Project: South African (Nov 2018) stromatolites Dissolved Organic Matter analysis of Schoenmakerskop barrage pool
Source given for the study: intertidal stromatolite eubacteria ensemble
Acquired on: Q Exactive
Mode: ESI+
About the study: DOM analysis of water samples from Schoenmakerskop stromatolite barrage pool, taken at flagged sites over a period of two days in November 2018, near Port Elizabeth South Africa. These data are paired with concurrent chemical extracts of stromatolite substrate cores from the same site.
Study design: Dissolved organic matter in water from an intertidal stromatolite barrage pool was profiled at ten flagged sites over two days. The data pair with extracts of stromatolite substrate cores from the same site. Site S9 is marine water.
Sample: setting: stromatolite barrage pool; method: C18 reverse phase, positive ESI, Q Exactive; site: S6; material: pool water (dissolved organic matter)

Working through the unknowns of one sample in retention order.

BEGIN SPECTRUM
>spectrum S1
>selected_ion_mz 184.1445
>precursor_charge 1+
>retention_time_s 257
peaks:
184.1444   100 <C9H18N3O+ (precursor)>
114.1277   53 <C7H16N+ loss of C2H2N2O>
156.1496   11 <C8H18N3+ loss of CO>
100.1121   11 <C6H14N+ loss of C3H4N2O>
83.0856   3 <C6H11+>
138.0910   3 <C8H12NO+ loss of CH6N2>
142.0498   2
125.0597   2
166.0498   1
124.0756   1
END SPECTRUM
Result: Likely formula C9H17N3O ([M+H]+, ion C9H18N3O+). Likely class: Carboxylic acids and derivatives.
Structure candidates for C9H17N3O [M+H]+, most likely first: CCCCCC1C(=O)N=C(N)N1C (in silico): 16% | other: 84%

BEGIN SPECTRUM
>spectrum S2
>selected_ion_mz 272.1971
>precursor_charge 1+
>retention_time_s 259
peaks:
159.1492   100 <C8H19N2O+>
185.0920   68 <C8H13N2O3+ loss of C5H13N>
126.0550   55 <C6H8NO2+>
255.1119   43
254.0941   42
114.0550   38 <C5H8NO2+>
142.1226   31 <C8H16NO+>
237.1123   17
272.1965   15 <C13H26N3O3+ (precursor)>
88.1121   15 <C5H14N+>
254.1286   12
191.1065   9
226.1796   9
219.1016   9
END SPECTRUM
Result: Likely formula C13H25N3O3 ([M+H]+, ion C13H26N3O3+).

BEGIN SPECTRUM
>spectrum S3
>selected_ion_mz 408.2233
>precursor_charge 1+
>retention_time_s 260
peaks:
178.1074   100 <C7H16NO4+>
408.2214   47 <C18H34NO9+ (precursor)>
141.0909   39 <C8H13O2+>
376.1968   35 <C17H30NO8+ loss of CH4O>
99.0441   16 <C5H7O2+>
102.0549   14 <C4H8NO2+>
199.0961   11 <C10H15O4+>
376.2353   11
390.1583   10
262.1437   9 <C15H20NO3+>
111.0440   9 <C6H7O2+>
86.0601   8 <C4H8NO+>
391.1379   7
270.1336   7
END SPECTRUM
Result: Best ion formula, uncertain: C18H34NO9+.

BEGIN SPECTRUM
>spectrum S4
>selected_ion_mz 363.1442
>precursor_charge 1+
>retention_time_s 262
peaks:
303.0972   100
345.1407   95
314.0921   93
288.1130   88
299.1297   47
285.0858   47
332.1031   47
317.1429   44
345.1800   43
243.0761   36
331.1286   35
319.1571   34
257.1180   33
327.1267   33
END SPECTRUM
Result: Precursor loses C2H5NO2 to 288.1130. No formula scored well. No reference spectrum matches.

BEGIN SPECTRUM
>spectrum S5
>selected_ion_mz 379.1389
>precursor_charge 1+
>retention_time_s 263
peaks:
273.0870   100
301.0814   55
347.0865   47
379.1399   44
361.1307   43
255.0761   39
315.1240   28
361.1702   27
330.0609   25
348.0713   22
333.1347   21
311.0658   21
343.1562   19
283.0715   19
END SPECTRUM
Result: Composition C19H23O8+; not identified further.

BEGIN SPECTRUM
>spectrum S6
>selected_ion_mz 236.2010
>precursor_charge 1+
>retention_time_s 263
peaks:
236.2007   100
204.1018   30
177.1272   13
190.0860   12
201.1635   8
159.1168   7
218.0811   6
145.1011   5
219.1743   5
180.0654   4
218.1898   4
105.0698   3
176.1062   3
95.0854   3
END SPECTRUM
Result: Best ion formula, uncertain: C15H26NO+.

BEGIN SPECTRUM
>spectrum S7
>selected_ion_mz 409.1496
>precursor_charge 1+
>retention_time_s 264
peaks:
391.1355   100
345.1339   70 <C19H21O6+ loss of CH2O2 + H2O>
363.1425   61
377.1331   59
373.1258   58
285.1119   48 <C17H17O4+>
257.1165   48 <C16H17O3+>
327.1234   44 <C19H19O5+ loss of CH6O4>
299.1281   41 <C18H19O4+>
303.1234   39 <C17H19O5+>
243.1013   38 <C15H15O3+>
271.1331   36 <C17H19O3+>
391.1817   36
281.1171   35 <C18H17O3+>
END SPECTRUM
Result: Likely formula C20H24O9 ([M+H]+, ion C20H25O9+).
Structure candidates for C20H24O9 [M+H]+, most likely first: Eurycomanone, C=C1C(O)C2(O)OCC34C(CC5C(C)=CC(=O)C(O)C5(C)C23)OC(=O)C(O)C14O: 44% | CC1C(=O)OC2C(O)C34C5CC(C(C)(C)C)C36CC(=O)OC6OC4(C(=O)O5)C12O: 7% | CC1=CC(=O)C(O)C2(C)C1CC1OC(=O)C(O)C3(O)C(C)C4(O)C(=O)OCC13C42: 5% | other: 44%

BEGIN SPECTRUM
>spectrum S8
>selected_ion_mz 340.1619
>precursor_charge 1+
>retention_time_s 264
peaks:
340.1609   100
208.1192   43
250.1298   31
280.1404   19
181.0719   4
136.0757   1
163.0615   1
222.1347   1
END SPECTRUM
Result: Precursor loses C2H4O2 to 280.1404, C5H8O4 to 208.1192. No formula scored well. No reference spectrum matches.

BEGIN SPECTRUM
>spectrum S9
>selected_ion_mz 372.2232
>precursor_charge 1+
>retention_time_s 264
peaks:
103.0753   100 <C5H11O2+>
89.0597   53 <C4H9O2+>
147.0651   49 <C6H11O4+>
191.1276   24 <C9H19O4+>
337.1281   23
355.1967   22 <C15H31O9+ loss of NH3>
203.0908   21 <C9H15O5+>
235.1172   21
87.0441   19 <C4H7O2+>
159.1017   19 <C8H15O3+>
101.0597   15 <C5H9O2+>
319.1179   14
127.0753   12 <C7H11O2+>
291.1231   12
END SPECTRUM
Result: Likely formula C15H30O9 ([M+NH4]+, ion C15H34NO9+).

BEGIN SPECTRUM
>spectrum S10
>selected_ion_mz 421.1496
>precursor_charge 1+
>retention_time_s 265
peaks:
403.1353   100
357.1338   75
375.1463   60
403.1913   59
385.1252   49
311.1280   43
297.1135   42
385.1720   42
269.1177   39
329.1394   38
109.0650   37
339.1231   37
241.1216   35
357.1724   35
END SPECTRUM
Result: Precursor loses HCl to 385.1720, CH2O2 + H2O to 357.1338. Fragments with one fitting formula: 109.0650 C7H9O+. No formula scored well. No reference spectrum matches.

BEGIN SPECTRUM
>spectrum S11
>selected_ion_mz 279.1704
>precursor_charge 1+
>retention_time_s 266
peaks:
120.0807   100 <C8H10N+>
279.1703   19 <C15H23N2O3+ (precursor)>
229.1335   17 <C14H17N2O+ loss of CH6O2>
247.1438   4
86.0965   3
132.1019   3
END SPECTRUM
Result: [M+H]+ of C15H22N2O3; a weak lead is H-Phe-Leu-OH, CC(C)CC(NC(=O)C(N)Cc1ccccc1)C(=O)O or something close to it. Likely class: Carboxylic acids and derivatives.

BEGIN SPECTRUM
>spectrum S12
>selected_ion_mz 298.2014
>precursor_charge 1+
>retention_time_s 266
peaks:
116.0706   100 <C5H10NO2+>
230.1386   73 <C11H20NO4+ loss of C5H8>
298.2038   52 <C16H28NO4+ (precursor)>
98.0601   47 <C5H8NO+>
263.1279   24
281.1380   23
281.0980   18
196.1120   18 <C14H14N+>
118.0861   17 <C5H12NO2+>
280.0975   16
217.1223   16 <C14H17O2+ loss of C2H11NO2>
245.1168   16
263.0919   15
235.0957   12
END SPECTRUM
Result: Likely formula C16H27NO4 ([M+H]+, ion C16H28NO4+).

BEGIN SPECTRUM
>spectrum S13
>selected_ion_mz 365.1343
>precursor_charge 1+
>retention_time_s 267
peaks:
305.1130   100 <C15H17N2O5+ loss of C2H4O2>
365.1339   63 <C17H21N2O7+ (precursor)>
245.0930   30
323.1236   27 <C15H19N2O6+ loss of C2H2O>
263.1030   19 <C13H15N2O4+>
287.1018   19 <C15H15N2O4+ loss of C2H6O3>
333.1078   18 <C16H17N2O6+ loss of CH4O>
347.1526   13
329.1396   9
347.1157   9
291.0970   9 <C14H15N2O5+ loss of C3H6O2>
301.1437   8
315.0969   8 <C16H15N2O5+ loss of CH6O2>
259.1050   8
END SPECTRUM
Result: Likely formula C17H20N2O7 ([M+H]+, ion C17H21N2O7+).

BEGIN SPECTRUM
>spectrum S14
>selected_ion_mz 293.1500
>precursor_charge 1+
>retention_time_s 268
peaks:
261.1234   100 <C14H17N2O3+ loss of CH4O>
207.0916   93 <C14H11N2+ loss of CH10O4>
293.1503   71 <C15H21N2O4+ (precursor)>
275.1348   20
152.0706   18 <C8H10NO2+>
275.0996   15
229.1194   13
187.1113   11 <C13H15O+>
159.0805   10 <C11H11O+>
261.1585   9
275.1751   9
247.0925   9
247.1348   8
81.0336   8 <C5H5O+>
END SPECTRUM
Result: Likely formula C15H20N2O4 ([M+H]+, ion C15H21N2O4+). This scan alone may not settle the call.

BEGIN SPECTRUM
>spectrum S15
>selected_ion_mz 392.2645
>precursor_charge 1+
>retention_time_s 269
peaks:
392.2644   100 <C19H38NO7+ (precursor)>
236.1494   13 <C10H22NO5+>
374.1646   9
99.0440   9 <C5H7O2+>
218.1750   9 <C11H24NO3+>
374.1258   7
149.0235   6 <C8H5O3+>
360.1518   6
375.1431   6
75.0444   5 <C3H7O2+>
357.1339   5
143.0701   5 <C7H11O3+>
111.0442   5 <C6H7O2+>
155.0706   5 <C8H11O3+>
END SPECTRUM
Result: Best ion formula, uncertain: C19H38NO7+. This spectrum alone may not be enough to confirm it.

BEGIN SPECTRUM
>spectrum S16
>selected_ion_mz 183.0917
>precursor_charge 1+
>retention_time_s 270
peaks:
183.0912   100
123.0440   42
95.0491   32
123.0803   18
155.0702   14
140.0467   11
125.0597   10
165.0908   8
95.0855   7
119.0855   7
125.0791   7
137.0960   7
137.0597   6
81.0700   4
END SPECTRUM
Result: Fragments with one fitting formula: 119.0855 C9H11+, 95.0855 C7H11+, 81.0700 C6H9+. No formula scored well. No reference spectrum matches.

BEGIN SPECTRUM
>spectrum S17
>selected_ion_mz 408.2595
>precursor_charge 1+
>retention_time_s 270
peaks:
376.2330   100 <C18H34NO7+ loss of CH4O>
236.1493   49 <C10H22NO5+>
358.2224   23 <C18H32NO6+ loss of CH6O2>
344.2071   13 <C17H30NO6+ loss of C2H8O2>
144.1018   7 <C7H14NO2+>
81.0700   6 <C6H9+>
373.1271   4
390.1571   4
391.1366   3
END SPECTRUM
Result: Best ion formula, uncertain: C19H38NO8+.

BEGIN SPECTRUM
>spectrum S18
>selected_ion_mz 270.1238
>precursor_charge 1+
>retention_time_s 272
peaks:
270.1236   100 <C15H16N3O2+ (precursor)>
195.0916   87 <C13H11N2+ loss of C2H5NO2>
131.0603   18 <C8H7N2+>
132.0767   14 <C4H10N3O2+>
177.0658   12 <C9H9N2O2+ loss of C6H7N>
94.0651   6 <C6H8N+>
139.1116   5
90.0550   3
224.1179   3
235.0965   3
92.0494   3
207.1019   2
253.1069   2
END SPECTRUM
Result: [M+H]+ of C15H15N3O2; best candidate, uncertain: 2-(dianilinomethylideneamino)acetic acid, O=C(O)CN=C(Nc1ccccc1)Nc1ccccc1. Likely class: Benzene and substituted derivatives.
Structure candidates for C15H15N3O2 [M+H]+, most likely first: 2-(dianilinomethylideneamino)acetic acid, O=C(O)CN=C(Nc1ccccc1)Nc1ccccc1: 66% | other: 34%

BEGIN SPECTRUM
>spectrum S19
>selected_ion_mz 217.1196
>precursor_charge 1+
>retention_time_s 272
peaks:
217.1194   100 <C10H13N6+ (precursor)>
158.0712   12 <C9H8N3+ loss of CH5N3>
198.9499   10
161.0821   9 <C8H9N4+ loss of C2H4N2>
99.0664   9
119.0602   2 <C7H7N2+ loss of C3H6N4>
136.0867   1 <C7H10N3+ loss of C3H3N3>
82.0400   1 <C3H4N3+>
175.0982   1 <C9H11N4+ loss of CH2N2>
144.0556   1 <C8H6N3+ loss of C2H7N3>
END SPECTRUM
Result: [M+H]+ of C10H12N6; best candidate, uncertain: 4-N-methyl-2-N-phenyl-1,3,5-triazine-2,4,6-triamine, CNc1nc(N)nc(Nc2ccccc2)n1.
Structure candidates for C10H12N6 [M+H]+, most likely first: 4-N-methyl-2-N-phenyl-1,3,5-triazine-2,4,6-triamine, CNc1nc(N)nc(Nc2ccccc2)n1: 69% | other: 31%

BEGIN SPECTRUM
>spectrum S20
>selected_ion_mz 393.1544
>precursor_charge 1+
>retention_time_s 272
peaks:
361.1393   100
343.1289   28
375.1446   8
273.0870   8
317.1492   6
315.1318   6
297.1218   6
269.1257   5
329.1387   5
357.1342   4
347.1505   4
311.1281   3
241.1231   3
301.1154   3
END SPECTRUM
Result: Composition C20H25O8+; not identified further. This scan alone may not settle the call. Some main peaks are unassigned, so the spectrum may be mixed.

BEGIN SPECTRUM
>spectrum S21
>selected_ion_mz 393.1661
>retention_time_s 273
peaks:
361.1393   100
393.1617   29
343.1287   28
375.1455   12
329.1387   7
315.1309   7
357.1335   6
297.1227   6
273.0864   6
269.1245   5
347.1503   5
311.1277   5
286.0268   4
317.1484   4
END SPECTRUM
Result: Precursor loses CH4O to 361.1393. Formula candidates: C19H25N2O7+, score 0.74. Top candidate: [M+H]+ of C19H24N2O7. Assuming C19H25N2O7+: fragment formulas: 361.1393 C18H21N2O6+, 343.1287 C18H19N2O5+, 297.1227 C17H17N2O3+, 273.0864 C14H13N2O4+. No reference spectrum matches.

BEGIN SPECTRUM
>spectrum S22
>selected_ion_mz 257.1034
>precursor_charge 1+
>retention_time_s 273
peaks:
257.1035   100 <C13H13N4O2+ (precursor)>
186.1025   37 <C11H12N3+ loss of C2HNO2>
214.0974   22 <C12H12N3O+ loss of HNCO>
239.1196   2
221.1178   1
171.0787   1
193.1223   1
159.0915   1
158.0599   1
165.0909   1
179.1065   1
133.1010   1
151.0751   1
END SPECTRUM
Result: [M+H]+ of C13H12N4O2, probably Lumiflavin, Cc1cc2nc3c(O)nc(=O)nc-3n(C)c2cc1C. Likely class: Pteridines and derivatives.
Structure candidates for C13H12N4O2 [M+H]+, most likely first: Lumiflavin, Cc1cc2nc3c(O)nc(=O)nc-3n(C)c2cc1C: 80% | other: 20%

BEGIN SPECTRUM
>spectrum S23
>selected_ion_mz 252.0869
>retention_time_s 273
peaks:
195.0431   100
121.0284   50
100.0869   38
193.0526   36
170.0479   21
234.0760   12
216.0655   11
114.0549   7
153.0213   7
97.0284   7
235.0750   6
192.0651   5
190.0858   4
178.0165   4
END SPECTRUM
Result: Likely formula C12H13NO5 ([M+H]+, ion C12H14NO5+).

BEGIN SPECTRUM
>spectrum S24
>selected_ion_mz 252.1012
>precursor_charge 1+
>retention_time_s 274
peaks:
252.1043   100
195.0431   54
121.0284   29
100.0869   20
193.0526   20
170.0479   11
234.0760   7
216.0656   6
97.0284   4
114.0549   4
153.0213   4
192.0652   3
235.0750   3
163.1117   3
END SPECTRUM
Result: Formula candidates: C8H18N3O4S+, score 0.88. Top candidate: [M+H]+ of C8H17N3O4S. Assuming C8H18N3O4S+: fragment formulas: 235.0750 C8H15N2O4S+, 195.0431 C5H11N2O4S+, 193.0526 C7H13O4S+, 170.0479 C4H12NO4S+, 153.0213 C4H9O4S+, 121.0284 C7H5O2+, 114.0549 C5H8NO2+, 100.0869 C4H10N3+, 97.0284 C5H5O2+. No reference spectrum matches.

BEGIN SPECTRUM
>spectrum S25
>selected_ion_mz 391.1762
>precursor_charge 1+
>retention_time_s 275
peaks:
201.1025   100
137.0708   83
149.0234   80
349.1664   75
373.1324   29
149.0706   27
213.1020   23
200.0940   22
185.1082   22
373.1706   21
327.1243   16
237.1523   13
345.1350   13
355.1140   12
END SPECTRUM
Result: Precursor loses C2H2O to 349.1664, C2H6O to 345.1350. Fragments with one fitting formula: 149.0706 C8H9N2O+, 137.0708 C7H9N2O+. Formula candidates: C22H23N4O3+, score 0.13. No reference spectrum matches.

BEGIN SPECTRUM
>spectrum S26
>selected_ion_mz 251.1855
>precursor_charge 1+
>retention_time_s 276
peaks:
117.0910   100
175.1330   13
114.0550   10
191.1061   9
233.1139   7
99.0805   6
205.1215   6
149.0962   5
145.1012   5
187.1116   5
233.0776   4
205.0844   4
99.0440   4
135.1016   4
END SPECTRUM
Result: Formula candidates: C12H27O5+, score 0.85. Top candidate: [M+H]+ of C12H26O5. Assuming C12H27O5+: peaks explained: 175.1330 C9H19O3+, 149.0962 C10H13O+, 135.1016 C6H15O3+, 117.0910 C6H13O2+, 99.0805 C6H11O+, 99.0440 C5H7O2+. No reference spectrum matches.

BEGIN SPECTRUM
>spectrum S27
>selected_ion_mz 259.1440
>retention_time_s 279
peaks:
227.1178   100 <C14H15N2O+ loss of CH4O>
259.1438   58 <C15H19N2O2+ (precursor)>
184.0993   5
213.9825   5
199.1232   4 <C13H15N2+ loss of C2H4O2>
212.0942   3
END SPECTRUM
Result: Likely formula C15H18N2O2 ([M+H]+, ion C15H19N2O2+).

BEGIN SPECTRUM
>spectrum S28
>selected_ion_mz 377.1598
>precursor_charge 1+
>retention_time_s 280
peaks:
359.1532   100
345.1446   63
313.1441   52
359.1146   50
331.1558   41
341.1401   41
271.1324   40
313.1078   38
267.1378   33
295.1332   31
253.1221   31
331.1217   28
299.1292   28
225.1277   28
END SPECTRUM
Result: Precursor loses CH2O2 + H2O to 313.1441. No formula scored well. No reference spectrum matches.

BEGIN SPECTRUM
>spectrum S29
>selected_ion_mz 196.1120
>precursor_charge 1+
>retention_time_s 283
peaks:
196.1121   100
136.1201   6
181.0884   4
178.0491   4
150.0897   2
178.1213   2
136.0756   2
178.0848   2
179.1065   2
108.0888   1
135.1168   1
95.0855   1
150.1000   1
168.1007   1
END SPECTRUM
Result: Best ion formula, uncertain: C14H14N+. This scan alone may not settle the call.
